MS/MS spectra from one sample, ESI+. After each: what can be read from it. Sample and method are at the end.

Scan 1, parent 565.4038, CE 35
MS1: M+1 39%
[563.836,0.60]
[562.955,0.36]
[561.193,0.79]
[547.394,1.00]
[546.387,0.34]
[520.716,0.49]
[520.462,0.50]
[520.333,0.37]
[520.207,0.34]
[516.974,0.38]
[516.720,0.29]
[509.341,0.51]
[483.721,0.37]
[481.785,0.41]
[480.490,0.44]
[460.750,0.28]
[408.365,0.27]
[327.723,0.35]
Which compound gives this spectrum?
Mass differences fit H2O to 547.394, C4H8 to 509.341. No formula scored well. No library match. RT = 103.6 min

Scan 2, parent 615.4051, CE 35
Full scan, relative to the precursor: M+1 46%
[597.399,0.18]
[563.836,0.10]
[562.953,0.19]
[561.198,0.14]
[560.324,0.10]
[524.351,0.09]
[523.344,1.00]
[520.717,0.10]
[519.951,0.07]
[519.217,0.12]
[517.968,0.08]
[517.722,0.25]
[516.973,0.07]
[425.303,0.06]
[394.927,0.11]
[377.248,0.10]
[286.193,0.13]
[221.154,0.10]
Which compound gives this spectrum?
Tentative formulas, best first: C40H55O5+ (score 0.15, explains 32%). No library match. RT = 105.2 min

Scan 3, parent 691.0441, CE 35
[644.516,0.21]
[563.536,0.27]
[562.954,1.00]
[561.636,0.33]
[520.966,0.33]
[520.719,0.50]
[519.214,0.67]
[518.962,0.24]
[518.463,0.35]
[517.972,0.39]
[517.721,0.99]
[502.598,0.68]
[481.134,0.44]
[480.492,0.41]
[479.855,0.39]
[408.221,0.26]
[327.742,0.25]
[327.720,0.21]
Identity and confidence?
Likely inorganic or metal-containing ion. Estimated probability 0.65. RT = 106.9 min

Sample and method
Listed for the study as a whole: Petroselinum crispum, blank sample
Instrument: LTQ-FT (Thermo Fisher Scientific)
Sample: treatment: cultivation shelf grown; organism: Petroselinum crispum; cultivar: Paramount
Dataset: LC-MS analysis of parsley
Repository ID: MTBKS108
